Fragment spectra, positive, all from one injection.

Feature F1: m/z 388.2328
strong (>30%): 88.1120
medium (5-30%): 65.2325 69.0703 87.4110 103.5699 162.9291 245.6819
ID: Best ion formula, uncertain: C19H34NO7+. Another ion of the same compound would help confirm this. The spectrum may be mixed. tR 2.9 min. CE 30.
Assigned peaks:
- m/z 88.1120 C5H14N+
- m/z 69.0703 C5H9+

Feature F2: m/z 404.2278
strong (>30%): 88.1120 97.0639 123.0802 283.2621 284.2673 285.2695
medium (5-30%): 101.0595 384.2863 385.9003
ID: Fragments with one fitting formula: 123.0802 C8H11O+, 101.0595 C5H9O2+, 88.1120 C5H14N+. The spectrum may be mixed. tR 2.9 min. CE 30.

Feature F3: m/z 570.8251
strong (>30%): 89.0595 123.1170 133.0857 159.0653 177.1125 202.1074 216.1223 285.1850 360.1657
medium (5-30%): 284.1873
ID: Fragments with one fitting formula: 159.0653 C7H11O4+, 133.0857 C6H13O3+, 123.1170 C9H15+, 89.0595 C4H9O2+. The spectrum may be mixed. tR 2.9 min. CE 30.

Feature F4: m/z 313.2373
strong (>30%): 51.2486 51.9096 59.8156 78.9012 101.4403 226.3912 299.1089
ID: Ion formula C18H33O4+; adduct and structure open. This scan alone may not settle the call. Much of the strong signal is not assigned to this ion. The spectrum may be mixed. tR 2.9 min. CE 30.

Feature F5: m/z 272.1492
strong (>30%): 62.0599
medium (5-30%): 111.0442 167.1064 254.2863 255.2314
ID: Best ion formula, uncertain: C13H22NO5+. This scan alone may not settle the call. The spectrum may be mixed. tR 2.9 min. CE 30.
Assigned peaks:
- m/z 167.1064 C10H15O2+ loss of C3H7NO3
- m/z 111.0442 C6H7O2+ loss of C7H15NO3

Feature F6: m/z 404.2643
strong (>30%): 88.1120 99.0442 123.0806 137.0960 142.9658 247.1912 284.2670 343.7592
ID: Best ion formula, uncertain: C20H38NO7+. This scan alone may not settle the call. The spectrum may be mixed. tR 2.9 min. CE 30.

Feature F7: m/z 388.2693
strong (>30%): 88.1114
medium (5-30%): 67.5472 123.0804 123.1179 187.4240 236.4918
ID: Best ion formula, uncertain: C20H38NO6+. The spectrum may be mixed. tR 2.9 min. CE 30.
Assigned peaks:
- m/z 123.0804 C8H11O+
- m/z 88.1114 C5H14N+

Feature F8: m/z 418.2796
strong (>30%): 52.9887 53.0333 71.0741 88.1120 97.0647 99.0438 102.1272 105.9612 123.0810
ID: Best ion formula, uncertain: C21H40NO7+. The spectrum may be mixed. tR 2.9 min. CE 30.
Assigned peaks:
- m/z 123.0810 C8H11O+
- m/z 102.1272 C6H16N+
- m/z 99.0438 C5H7O2+
- m/z 97.0647 C6H9O+
- m/z 88.1120 C5H14N+

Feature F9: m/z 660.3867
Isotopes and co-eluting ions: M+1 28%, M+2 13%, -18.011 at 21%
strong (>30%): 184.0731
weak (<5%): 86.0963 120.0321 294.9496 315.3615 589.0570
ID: Best ion formula, uncertain: C33H59NO10P+. tR 2.9 min. CE 30.
Assigned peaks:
- m/z 184.0731 C5H15NO4P+
Structure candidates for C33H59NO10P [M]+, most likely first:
- CCCCCCCCCCCCCCCC(=O)OCC(COP(=O)(O)OCC[N+](C)(C)C)OC(=O)c1ccc(OC)c(OC)c1 9%
- CCCCCCCCCCCCCCCC(=O)OC(COC(=O)c1ccc(OC)c(OC)c1)COP(=O)(O)OCC[N+](C)(C)C 3%
- something else 88%

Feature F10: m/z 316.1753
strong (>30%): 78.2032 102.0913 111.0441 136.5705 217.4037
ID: Best ion formula, uncertain: C15H26NO6+. The spectrum may be mixed. tR 2.9 min. CE 30.
Assigned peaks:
- m/z 111.0441 C6H7O2+
- m/z 102.0913 C5H12NO+

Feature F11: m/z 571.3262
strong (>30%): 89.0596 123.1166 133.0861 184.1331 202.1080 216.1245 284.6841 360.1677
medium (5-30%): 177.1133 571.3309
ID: Fragments with one fitting formula: 133.0861 C6H13O3+, 123.1166 C9H15+, 89.0596 C4H9O2+. The spectrum may be mixed. tR 3.0 min. CE 30.

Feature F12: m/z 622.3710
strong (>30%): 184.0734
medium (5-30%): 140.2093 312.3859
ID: Ion formula C30H57NO10P+; adduct and structure open. Likely class: Glycerophospholipids. This scan alone may not settle the call. The spectrum may be mixed. tR 3.0 min. CE 30.
Assigned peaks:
- m/z 184.0734 C5H15NO4P+

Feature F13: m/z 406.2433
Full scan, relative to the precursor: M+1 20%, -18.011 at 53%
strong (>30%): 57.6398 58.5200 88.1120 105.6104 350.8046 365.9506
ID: Ion formula C19H36NO8+; adduct and structure open. This scan alone may not settle the call. Much of the strong signal is not assigned to this ion. tR 3.0 min. CE 30.

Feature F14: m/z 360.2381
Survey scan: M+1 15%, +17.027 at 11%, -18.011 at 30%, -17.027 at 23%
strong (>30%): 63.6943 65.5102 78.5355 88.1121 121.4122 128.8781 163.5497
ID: Best ion formula, uncertain: C18H34NO6+. This scan alone may not settle the call. Much of the strong signal is not assigned to this ion. tR 3.0 min. CE 30.

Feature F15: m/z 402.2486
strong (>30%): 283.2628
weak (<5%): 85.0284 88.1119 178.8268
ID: Best ion formula, uncertain: C20H36NO7+. Another ion of the same compound would help confirm this. The spectrum may be mixed. tR 3.0 min. CE 30.
Assigned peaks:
- m/z 283.2628 C18H35O2+ loss of C2HNO5
- m/z 88.1119 C5H14N+

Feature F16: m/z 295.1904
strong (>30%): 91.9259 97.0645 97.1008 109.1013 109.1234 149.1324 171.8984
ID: Ion formula C17H27O4+; adduct and structure open. This scan alone may not settle the call. The spectrum may be mixed. tR 3.0 min. CE 30.
Assigned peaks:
- m/z 149.1324 C11H17+ loss of C6H10O4
- m/z 109.1013 C8H13+ loss of C9H14O4
- m/z 97.1008 C7H13+ loss of C10H14O4
- m/z 97.0645 C6H9O+ loss of C11H18O3

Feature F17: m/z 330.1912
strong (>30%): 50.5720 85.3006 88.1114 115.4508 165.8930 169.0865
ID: Best ion formula, uncertain: C16H28NO6+. This scan alone may not settle the call. Much of the strong signal is not assigned to this ion. The spectrum may be mixed. tR 3.0 min. CE 30.

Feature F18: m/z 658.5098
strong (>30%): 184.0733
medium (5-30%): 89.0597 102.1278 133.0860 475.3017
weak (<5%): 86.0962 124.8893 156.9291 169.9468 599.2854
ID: Fragments with one fitting formula: 133.0860 C6H13O3+, 102.1278 C6H16N+, 89.0597 C4H9O2+. The spectrum may be mixed. tR 3.0 min. CE 30.

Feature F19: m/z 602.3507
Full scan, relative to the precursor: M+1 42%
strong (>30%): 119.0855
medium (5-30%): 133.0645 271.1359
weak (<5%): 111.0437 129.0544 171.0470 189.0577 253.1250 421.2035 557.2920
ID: Candidate ion formulas, none certain: C34H52NO6S+ 0.82. Under C34H52NO6S+: peaks explained: 271.1359 C14H23O3S+, 133.0645 C9H9O+, 119.0855 C9H11+. tR 3.0 min. CE 30.

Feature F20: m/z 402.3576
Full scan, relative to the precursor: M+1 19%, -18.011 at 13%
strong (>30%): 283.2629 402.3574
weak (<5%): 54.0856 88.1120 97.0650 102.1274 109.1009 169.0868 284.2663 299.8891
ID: Tentatively 2-hexadecanoyloxyethyl-bis(2-hydroxyethyl)-methylazanium, CCCCCCCCCCCCCCCC(=O)OCC[N+](C)(CCO)CCO or a related isomer (C23H48NO4, [M]+). tR 3.0 min. CE 30.
Assigned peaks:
- m/z 402.3574 C23H48NO4+ precursor
- m/z 283.2629 C18H35O2+ loss of C5H13NO2
- m/z 88.1120 C5H14N+
Structure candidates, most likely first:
- 2-hexadecanoyloxyethyl-bis(2-hydroxyethyl)-methylazanium, CCCCCCCCCCCCCCCC(=O)OCC[N+](C)(CCO)CCO as [M]+ 68%
- 2-[2-[2-(methylamino)ethoxy]ethoxy]ethyl hexadecanoate, CCCCCCCCCCCCCCCC(=O)OCCOCCOCCNC as [M+H]+ 5%
- something else 27%

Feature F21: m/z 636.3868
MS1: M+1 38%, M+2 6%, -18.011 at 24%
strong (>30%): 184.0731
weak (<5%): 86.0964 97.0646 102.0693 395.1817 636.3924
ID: Best ion formula, uncertain: C31H59NO10P+. tR 3.0 min. CE 30.
Assigned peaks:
- m/z 636.3924 C31H59NO10P+ precursor
- m/z 184.0731 C5H15NO4P+

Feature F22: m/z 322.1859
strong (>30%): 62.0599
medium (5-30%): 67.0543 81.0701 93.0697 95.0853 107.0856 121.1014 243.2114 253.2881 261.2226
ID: Best ion formula, uncertain: C14H28NO7+. This scan alone may not settle the call. The spectrum may be mixed. tR 3.0 min. CE 30.
Assigned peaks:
- m/z 121.1014 C9H13+
- m/z 107.0856 C8H11+
- m/z 95.0853 C7H11+
- m/z 93.0697 C7H9+
- m/z 81.0701 C6H9+
- m/z 67.0543 C5H7+
- m/z 62.0599 C2H8NO+
Structure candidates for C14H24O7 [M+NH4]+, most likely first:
- OCC(COCC1CO1)(COCC1CO1)COCC1CO1 11%
- something else 89%

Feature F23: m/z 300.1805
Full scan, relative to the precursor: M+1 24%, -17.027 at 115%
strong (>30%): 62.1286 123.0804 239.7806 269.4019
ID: Ion formula C15H26NO5+; adduct and structure open. Another ion of the same compound would help confirm this. Much of the strong signal is not assigned to this ion. tR 3.0 min. CE 30.

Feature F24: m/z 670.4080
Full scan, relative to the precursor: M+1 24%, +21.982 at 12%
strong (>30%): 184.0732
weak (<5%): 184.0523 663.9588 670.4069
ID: Best ion formula, uncertain: C35H61NO9P+. This scan alone may not settle the call. tR 3.0 min. CE 30.
Assigned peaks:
- m/z 670.4069 C35H61NO9P+ precursor
- m/z 184.0732 C5H15NO4P+

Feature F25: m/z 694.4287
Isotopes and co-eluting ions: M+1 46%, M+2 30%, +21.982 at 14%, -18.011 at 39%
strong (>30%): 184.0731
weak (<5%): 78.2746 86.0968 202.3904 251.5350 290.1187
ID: Best ion formula, uncertain: C34H65NO11P+. Another ion of the same compound would help confirm this. tR 3.0 min. CE 30.
Assigned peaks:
- m/z 184.0731 C5H15NO4P+

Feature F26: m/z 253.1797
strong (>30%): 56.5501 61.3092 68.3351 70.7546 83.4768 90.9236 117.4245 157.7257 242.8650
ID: Best ion formula, uncertain: C15H25O3+. This scan alone may not settle the call. Much of the strong signal is not assigned to this ion. The spectrum may be mixed. tR 3.0 min. CE 30.

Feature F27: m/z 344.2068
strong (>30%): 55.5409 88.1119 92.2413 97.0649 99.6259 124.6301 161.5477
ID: Best ion formula, uncertain: C17H30NO6+. Another ion of the same compound would help confirm this. The spectrum may be mixed. tR 3.0 min. CE 30.

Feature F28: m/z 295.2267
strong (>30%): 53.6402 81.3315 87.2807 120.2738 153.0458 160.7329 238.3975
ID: Best ion formula, uncertain: C18H31O3+. This scan alone may not settle the call. Much of the strong signal is not assigned to this ion. The spectrum may be mixed. tR 3.0 min. CE 30.

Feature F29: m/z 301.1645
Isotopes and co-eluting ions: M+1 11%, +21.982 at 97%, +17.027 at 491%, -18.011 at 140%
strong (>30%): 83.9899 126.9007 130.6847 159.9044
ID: Ion formula C15H25O6+; adduct and structure open. Another ion of the same compound would help confirm this. Much of the strong signal is not assigned to this ion. tR 3.0 min. CE 30.

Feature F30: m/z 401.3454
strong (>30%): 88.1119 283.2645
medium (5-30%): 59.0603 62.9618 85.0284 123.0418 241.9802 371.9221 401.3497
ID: Ion formula C23H46NO4+; adduct and structure open. The selected precursor is its M+1 isotope peak. The spectrum may be mixed. tR 3.0 min. CE 30.

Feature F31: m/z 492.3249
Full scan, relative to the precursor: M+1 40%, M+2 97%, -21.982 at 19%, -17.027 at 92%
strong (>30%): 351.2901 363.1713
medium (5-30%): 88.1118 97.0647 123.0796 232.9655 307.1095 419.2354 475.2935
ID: Best ion formula, uncertain: C28H47NO4P+. Another ion of the same compound would help confirm this. tR 3.0 min. CE 30.
Assigned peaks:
- m/z 363.1713 C20H28O4P+ loss of C8H19N
- m/z 307.1095 C16H20O4P+ loss of C12H27N
- m/z 123.0796 C8H11O+
- m/z 97.0647 C6H9O+

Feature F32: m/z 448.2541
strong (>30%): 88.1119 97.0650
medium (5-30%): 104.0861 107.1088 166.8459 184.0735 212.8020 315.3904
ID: Fragments with one fitting formula: 97.0650 C6H9O+, 88.1119 C5H14N+. The spectrum may be mixed. tR 3.0 min. CE 30.

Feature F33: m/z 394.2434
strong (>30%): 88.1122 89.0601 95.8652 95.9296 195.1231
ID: Best ion formula, uncertain: C18H36NO8+. Another ion of the same compound would help confirm this. The spectrum may be mixed. tR 3.0 min. CE 30.
Assigned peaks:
- m/z 195.1231 C8H19O5+ loss of C10H17NO3
- m/z 89.0601 C4H9O2+
- m/z 88.1122 C5H14N+

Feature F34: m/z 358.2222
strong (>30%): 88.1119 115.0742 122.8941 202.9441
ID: Best ion formula, uncertain: C18H32NO6+. Another ion of the same compound would help confirm this. The spectrum may be mixed. tR 3.0 min. CE 30.
Assigned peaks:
- m/z 115.0742 C6H11O2+
- m/z 88.1119 C5H14N+

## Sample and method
Species: Caenorhabditis elegans
Instrument: Thermo Orbitrap ID-X Tribrid
Sample: time: day 1 adult; material: whole worms (day 1 adults); medium: NGM plates with OP50, 51 mM NaCl; method: positive mode lipidomics, C18; genotype: wild type; sample source: C.Elegans tissue
Project: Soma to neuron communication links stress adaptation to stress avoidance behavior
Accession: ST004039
